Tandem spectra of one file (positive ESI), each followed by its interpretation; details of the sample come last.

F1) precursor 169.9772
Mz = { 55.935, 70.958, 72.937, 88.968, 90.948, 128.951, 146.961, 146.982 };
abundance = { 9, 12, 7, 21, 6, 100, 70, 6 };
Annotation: Reads as inorganic or metal-containing ion. Retention 5.1 min.

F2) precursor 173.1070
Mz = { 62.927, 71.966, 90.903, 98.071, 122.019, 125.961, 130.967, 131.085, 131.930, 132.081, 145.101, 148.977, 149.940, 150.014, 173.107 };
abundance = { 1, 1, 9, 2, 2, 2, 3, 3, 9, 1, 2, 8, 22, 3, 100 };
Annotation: Reads as inorganic or metal-containing ion. A better scan would help confirm this. Retention 4.9 min.

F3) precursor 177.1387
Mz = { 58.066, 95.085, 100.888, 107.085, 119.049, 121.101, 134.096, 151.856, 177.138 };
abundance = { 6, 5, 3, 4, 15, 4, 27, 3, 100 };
label = ["C3H8N+", "C7H11+ (loss of C4H6N2)", "", "C8H11+ (loss of C3H6N2)", "", "C9H13+ (loss of C2H4N2)", "C9H12N+ (loss of C2H5N)", "", "C11H17N2+ (precursor)"]
Annotation: Ion C11H17N2+, likely [M+H]+ of C11H16N2; structure open. Retention 4.9 min.
Chance of each structure for C11H16N2 [M+H]+: 1-(3-Methylphenyl)piperazine, Cc1cccc(N2CCNCC2)c1: 0.20; 1-(4-methylphenyl)piperazine, Cc1ccc(N2CCNCC2)cc1: 0.05; Ortho-Methylphenylpiperazine, Cc1ccccc1N1CCNCC1: 0.03; 1-methyl-3-phenylpiperazine, CN1CCNC(c2ccccc2)C1: 0.03; none of these: 0.69

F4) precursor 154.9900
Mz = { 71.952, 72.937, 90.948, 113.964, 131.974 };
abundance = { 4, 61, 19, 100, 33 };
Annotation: Reads as inorganic or metal-containing ion. Retention 4.8 min.

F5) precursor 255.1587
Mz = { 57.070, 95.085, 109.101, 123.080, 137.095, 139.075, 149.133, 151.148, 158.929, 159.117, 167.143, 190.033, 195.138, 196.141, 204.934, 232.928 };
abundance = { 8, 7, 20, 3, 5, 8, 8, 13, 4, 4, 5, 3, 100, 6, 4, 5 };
label = ["C4H9+", "C7H11+", "C8H13+", "", "C9H13O+", "C8H11O2+", "C11H17+", "C11H19+", "", "", "C11H19O+ (loss of C3H4O3)", "", "C12H19O2+ (loss of C2H4O2)", "", "", ""]
Annotation: Ion C14H23O4+, likely [M+H]+ of C14H22O4; structure open. Retention 4.8 min.

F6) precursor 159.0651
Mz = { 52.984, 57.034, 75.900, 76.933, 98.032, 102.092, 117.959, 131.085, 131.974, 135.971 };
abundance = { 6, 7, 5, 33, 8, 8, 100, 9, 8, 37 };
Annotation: Reads as inorganic or metal-containing ion. A better scan would help confirm this. Retention 4.9 min.

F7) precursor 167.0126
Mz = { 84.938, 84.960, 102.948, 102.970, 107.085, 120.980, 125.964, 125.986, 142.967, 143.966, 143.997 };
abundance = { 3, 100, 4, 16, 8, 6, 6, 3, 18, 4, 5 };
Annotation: Reads as inorganic or metal-containing ion. Retention 4.9 min.

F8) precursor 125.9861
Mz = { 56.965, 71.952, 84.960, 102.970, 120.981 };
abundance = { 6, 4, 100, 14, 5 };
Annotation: Probably not a sample metabolite as such: calcium adduct ion, CaC3H4NO2+. Retention 5.1 min.

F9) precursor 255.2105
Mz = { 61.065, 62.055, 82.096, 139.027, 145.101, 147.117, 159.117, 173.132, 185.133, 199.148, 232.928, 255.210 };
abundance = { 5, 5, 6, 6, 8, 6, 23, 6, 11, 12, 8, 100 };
label = ["", "", "", "", "C11H13+", "C11H15+", "C12H15+ (loss of C7H12)", "C13H17+ (loss of C6H10)", "C14H17+ (loss of C5H10)", "C15H19+ (loss of C4H8)", "", "C19H27+ (precursor)"]
Annotation: [M+H-2H2O]+ of C19H30O2; a weak lead is androst-5-en-3beta,17beta-diol, CC12CCC(O)CC1=CCC1C2CCC2(C)C(O)CCC12 or something close to it. Class: Steroids and steroid derivatives. Retention 5.1 min.
Chance of each structure for C19H30O2 [M+H-2H2O]+: androst-5-en-3beta,17beta-diol, CC12CCC(O)CC1=CCC1C2CCC2(C)C(O)CCC12: 0.37; CC12C=CCC1C1C(O)CC3CC(O)CCC3(C)C1CC2: 0.13; Cetadiol, CC12CCC3C(CC=C4CC(O)CCC43C)C1CC(O)C2: 0.05; none of these: 0.45

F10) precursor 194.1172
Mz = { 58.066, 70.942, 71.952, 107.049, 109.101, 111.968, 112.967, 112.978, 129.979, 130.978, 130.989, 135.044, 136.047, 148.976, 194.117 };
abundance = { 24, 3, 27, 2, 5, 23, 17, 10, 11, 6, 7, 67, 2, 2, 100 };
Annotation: Ion C11H16NO2+, likely [M]+ of C11H16NO2; structure open. Retention 4.8 min.

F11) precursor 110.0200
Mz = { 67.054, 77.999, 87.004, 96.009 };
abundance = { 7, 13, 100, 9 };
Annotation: Probably not a sample metabolite as such: magnesium adduct ion, MgC2H4N3O+. A better scan would help confirm this. Retention 5.2 min.

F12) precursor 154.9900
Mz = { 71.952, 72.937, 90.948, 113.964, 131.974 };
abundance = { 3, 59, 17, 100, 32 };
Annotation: Reads as inorganic or metal-containing ion. Retention 5.2 min.

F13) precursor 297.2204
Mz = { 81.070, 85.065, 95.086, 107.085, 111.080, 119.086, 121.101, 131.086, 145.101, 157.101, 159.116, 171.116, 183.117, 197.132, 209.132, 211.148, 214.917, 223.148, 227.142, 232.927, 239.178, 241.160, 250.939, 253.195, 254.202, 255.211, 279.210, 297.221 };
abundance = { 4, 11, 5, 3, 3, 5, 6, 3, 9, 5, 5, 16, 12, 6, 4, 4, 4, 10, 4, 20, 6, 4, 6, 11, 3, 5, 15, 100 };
label = ["C6H9+", "C5H9O+", "C7H11+", "C8H11+", "C7H11O+", "C9H11+", "C9H13+", "C10H11+", "C11H13+", "C12H13+", "C12H15+", "C13H15+", "C14H15+", "C15H17+", "C16H17+ (loss of C5H12O)", "C16H19+ (loss of C5H10O)", "", "C17H19+ (loss of C4H10O)", "C16H19O+ (loss of C5H10)", "", "C18H23+ (loss of C3H6O)", "", "", "C19H25+ (loss of C2H4O)", "", "C19H27+ (loss of C2H2O)", "C21H27+ (loss of H2O)", "C21H29O+ (precursor)"]
Annotation: Composition C21H29O+; not identified further. A better scan would help confirm this. Retention 4.8 min.

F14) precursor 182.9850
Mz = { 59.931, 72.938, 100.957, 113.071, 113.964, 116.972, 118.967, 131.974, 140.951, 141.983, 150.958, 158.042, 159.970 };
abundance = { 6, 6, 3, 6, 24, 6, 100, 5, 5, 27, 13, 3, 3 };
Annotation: Reads as inorganic or metal-containing ion. Retention 5.1 min.

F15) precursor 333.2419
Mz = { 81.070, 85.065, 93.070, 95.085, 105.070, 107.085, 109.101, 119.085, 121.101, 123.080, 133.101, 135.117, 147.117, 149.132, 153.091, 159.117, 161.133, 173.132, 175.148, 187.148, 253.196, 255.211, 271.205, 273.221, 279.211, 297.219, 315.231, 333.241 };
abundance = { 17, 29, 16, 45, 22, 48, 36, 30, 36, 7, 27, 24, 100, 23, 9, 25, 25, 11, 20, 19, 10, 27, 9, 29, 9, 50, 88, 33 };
label = ["C6H9+", "C5H9O+", "C7H9+", "C7H11+", "C8H9+", "C8H11+", "C8H13+", "C9H11+", "C9H13+", "C8H11O+", "C10H13+", "C10H15+", "C11H15+", "C11H17+", "C9H13O2+", "C12H15+", "C12H17+", "C13H17+", "C13H19+", "C14H19+", "", "C19H27+ (loss of C2H6O3)", "C19H27O+ (loss of C2H6O2)", "C19H29O+ (loss of C2H4O2)", "C21H27+ (loss of 3 H2O)", "", "C21H31O2+ (loss of H2O)", "C21H33O3+ (precursor)"]
Annotation: Ion C21H33O3+, likely [M+H]+ of C21H32O3; structure open. Retention 5.0 min.
Chance of each structure for C21H32O3 [M+H]+: Alfaxalone, CC(=O)C1CCC2C3CCC4CC(O)CCC4(C)C3C(=O)CC12C: 0.24; CC(=O)C1CCC2C3CCC4CCC(O)CC4(C)C3C(=O)CC12C: 0.06; CC(=O)C1CCC2C3CCC4CCCC(O)C4(C)C3C(=O)CC12C: 0.05; CC(=O)C1CCC2C3CCC4CC(O)C(=O)CC4(C)C3CCC12C: 0.05; CC(=O)C1CCC2(C)C(CCC3C4CCC(=O)OC4(C)CCC32)C1 (in silico): 0.03; none of these: 0.57

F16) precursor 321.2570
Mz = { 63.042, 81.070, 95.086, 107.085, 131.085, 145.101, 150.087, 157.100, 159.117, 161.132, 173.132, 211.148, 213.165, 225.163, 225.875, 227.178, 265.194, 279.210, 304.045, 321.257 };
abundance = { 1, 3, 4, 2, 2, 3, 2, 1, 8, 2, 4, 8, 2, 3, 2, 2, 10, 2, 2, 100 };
label = ["", "C6H9+", "C7H11+", "C8H11+", "C10H11+", "C11H13+", "", "", "C12H15+", "C12H17+", "C13H17+", "C16H19+", "", "C17H21+ (loss of C7H12)", "", "", "C20H25+ (loss of C4H8)", "C21H27+ (loss of C3H6)", "", "C24H33+ (precursor)"]
Annotation: Tentative composition C24H33+. Retention 5.1 min.
Chance of each structure for C24H36O2 [M+H-2H2O]+: CC12CCC(O)CC1=CC(O)C1C2CCC2(C)C(C3=CCCC3)CCC12: 0.30; CC#CC(C)(O)C1CCC2C3CC=C4CC(O)CCC4(C)C3CCC21C: 0.07; CC12CCC(C3=CCCC3)CC1=CC(O)C1C2CCC2(C)C(O)CCC12: 0.07; C=CCC1(O)CC2C3CC=C4CC(O)CCC4(C)C3CCC2(C)C1=CC: 0.04; none of these: 0.52

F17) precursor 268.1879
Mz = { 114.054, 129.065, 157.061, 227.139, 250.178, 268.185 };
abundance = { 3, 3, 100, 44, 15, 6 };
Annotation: Precursor loses H2O to 250.178. Retention 4.7 min.

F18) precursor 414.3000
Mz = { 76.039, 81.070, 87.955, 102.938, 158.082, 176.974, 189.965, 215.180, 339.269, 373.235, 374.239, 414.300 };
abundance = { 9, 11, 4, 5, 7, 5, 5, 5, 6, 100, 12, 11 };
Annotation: Tentative composition C26H40NO3+. Much of the strong signal is not assigned to this ion. Retention 5.1 min.

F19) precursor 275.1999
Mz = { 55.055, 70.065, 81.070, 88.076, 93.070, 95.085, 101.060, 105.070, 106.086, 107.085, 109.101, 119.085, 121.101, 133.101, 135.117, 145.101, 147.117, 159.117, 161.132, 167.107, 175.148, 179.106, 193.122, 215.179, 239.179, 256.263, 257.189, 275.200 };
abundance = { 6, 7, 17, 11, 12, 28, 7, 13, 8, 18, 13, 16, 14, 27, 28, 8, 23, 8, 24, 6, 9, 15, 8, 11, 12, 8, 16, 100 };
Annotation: Precursor loses H2O to 257.189, 2 H2O to 239.179, C2H4O2 to 215.179. Small ions: 161.132 C12H17+, 159.117 C12H15+, 147.117 C11H15+, 145.101 C11H13+, 135.117 C10H15+, 133.101 C10H13+, 121.101 C9H13+, 119.085 C9H11+, 109.101 C8H13+, 107.085 C8H11+, 105.070 C8H9+, 101.060 C5H9O2+, 95.085 C7H11+, 93.070 C7H9+, 81.070 C6H9+, 70.065 C4H8N+, 55.055 C4H7+. Commonly read as 70.065 (proline immonium), though other structures fit. Retention 5.1 min.

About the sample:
Organism: Rattus
MS platform: Q Exactive
Preparation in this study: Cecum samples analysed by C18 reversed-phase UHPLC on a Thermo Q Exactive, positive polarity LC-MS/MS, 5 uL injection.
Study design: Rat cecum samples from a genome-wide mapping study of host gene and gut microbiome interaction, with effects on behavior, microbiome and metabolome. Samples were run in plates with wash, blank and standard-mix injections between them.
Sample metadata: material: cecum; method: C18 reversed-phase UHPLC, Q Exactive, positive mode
Study: SEED - Rat Cecum
Repository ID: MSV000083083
